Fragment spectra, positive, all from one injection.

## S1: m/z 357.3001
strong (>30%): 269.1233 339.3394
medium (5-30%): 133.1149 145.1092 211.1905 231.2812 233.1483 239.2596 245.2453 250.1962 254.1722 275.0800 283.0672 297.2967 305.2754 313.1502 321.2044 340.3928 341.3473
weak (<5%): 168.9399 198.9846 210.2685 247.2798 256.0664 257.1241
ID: Composition C21H41O4+; not identified further. This scan alone may not settle the call. RT = 1821 s

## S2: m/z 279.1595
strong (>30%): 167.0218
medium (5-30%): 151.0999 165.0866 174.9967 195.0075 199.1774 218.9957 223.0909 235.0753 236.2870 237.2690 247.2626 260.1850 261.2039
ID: Composition C16H23O4+; not identified further. This scan alone may not settle the call. RT = 1772 s

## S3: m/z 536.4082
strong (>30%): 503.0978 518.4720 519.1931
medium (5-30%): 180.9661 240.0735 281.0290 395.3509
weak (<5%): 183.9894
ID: Composition C28H59NO6P+; not identified further. This scan alone may not settle the call. RT = 1812 s

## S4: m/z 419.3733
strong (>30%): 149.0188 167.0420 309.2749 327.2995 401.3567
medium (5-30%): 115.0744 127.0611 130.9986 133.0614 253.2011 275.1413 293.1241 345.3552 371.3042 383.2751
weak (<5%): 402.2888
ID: Composition C24H51O5+; not identified further. This scan alone may not settle the call. Much of the strong signal is not assigned to this ion. RT = 1827 s

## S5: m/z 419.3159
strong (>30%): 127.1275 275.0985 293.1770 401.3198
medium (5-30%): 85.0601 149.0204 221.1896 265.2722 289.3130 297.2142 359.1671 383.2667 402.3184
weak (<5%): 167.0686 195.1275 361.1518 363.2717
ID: Composition C26H43O4+; not identified further. This scan alone may not settle the call. Much of the strong signal is not assigned to this ion. RT = 1771 s

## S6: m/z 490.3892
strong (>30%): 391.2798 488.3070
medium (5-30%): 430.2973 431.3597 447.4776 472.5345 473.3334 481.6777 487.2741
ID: Ion formula probably C30H52NO4+. RT = 1788 s

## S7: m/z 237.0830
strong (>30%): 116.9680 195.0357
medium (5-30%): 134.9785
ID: Reads as calcium adduct ion (CaC8H21O3S+). RT = 1797 s

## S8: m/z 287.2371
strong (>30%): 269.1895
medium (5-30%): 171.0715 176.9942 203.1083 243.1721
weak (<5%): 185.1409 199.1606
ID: Composition C20H31O+; not identified further. This scan alone may not settle the call. Much of the strong signal is not assigned to this ion. RT = 1768 s

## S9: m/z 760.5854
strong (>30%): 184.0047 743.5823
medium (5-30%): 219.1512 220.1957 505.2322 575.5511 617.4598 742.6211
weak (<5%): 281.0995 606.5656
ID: Composition C42H83NO8P+; not identified further. This scan alone may not settle the call. RT = 1830 s

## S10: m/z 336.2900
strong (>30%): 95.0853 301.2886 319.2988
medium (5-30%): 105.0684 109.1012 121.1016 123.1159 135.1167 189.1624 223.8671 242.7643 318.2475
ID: Composition C21H38NO2+; not identified further. This scan alone may not settle the call. RT = 1810 s

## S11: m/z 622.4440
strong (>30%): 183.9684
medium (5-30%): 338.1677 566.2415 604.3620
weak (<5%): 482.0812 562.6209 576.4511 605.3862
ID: Ion formula probably C32H65NO8P+. This scan alone may not settle the call. Much of the strong signal is not assigned to this ion. RT = 1816 s

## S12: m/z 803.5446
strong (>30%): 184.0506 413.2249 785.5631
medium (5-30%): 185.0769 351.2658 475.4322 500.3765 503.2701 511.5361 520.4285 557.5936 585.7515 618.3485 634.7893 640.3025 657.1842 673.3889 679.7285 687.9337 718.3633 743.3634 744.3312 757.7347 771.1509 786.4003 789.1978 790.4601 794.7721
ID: Ion formula probably C48H76NaO8+. RT = 1784 s

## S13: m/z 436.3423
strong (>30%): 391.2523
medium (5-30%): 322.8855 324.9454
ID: Ion formula probably C26H46NO4+. This scan alone may not settle the call. Much of the strong signal is not assigned to this ion. RT = 1790 s

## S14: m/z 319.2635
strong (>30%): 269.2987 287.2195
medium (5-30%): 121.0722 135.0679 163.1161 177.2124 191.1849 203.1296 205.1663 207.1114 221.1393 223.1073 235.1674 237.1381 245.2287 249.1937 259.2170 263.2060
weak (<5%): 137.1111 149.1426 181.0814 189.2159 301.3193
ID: Composition C21H35O2+; not identified further. This scan alone may not settle the call. Much of the strong signal is not assigned to this ion. RT = 1766 s

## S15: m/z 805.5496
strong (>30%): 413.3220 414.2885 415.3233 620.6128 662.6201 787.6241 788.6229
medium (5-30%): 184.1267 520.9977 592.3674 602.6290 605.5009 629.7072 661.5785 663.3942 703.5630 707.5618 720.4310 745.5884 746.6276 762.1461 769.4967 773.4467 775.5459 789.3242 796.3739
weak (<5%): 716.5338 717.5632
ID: Ion formula probably C45H78N2O8P+. This scan alone may not settle the call. RT = 1791 s

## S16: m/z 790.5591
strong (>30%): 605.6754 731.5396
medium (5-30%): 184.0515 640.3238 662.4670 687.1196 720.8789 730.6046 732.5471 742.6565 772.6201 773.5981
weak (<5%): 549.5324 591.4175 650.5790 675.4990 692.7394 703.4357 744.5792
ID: Ion formula probably C42H81NO10P+. This scan alone may not settle the call. RT = 1776 s

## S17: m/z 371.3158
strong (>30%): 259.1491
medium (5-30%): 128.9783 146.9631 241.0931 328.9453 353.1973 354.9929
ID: Composition C22H43O4+; not identified further. This scan alone may not settle the call. Much of the strong signal is not assigned to this ion. RT = 1829 s

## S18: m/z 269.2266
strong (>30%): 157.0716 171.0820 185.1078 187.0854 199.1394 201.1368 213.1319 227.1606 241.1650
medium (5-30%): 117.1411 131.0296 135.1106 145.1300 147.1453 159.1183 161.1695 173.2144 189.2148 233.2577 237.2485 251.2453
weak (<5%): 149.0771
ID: Ion formula probably C20H29+. Another ion of the same compound would help confirm this. Much of the strong signal is not assigned to this ion. RT = 1777 s

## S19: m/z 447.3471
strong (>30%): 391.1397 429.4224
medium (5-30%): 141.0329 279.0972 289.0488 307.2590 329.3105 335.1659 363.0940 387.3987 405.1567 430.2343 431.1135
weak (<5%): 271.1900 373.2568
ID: Ion formula probably C28H47O4+. RT = 1824 s

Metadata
Source: Homo sapiens
Mass spectrometer: LTQ Orbitrap Velos
Strain: Calu-3
Treatment: mock infection
Method: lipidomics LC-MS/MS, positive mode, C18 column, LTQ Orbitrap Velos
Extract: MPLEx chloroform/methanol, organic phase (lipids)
Material: cultured lung cells, lipid extract
Time: 36 h
Title: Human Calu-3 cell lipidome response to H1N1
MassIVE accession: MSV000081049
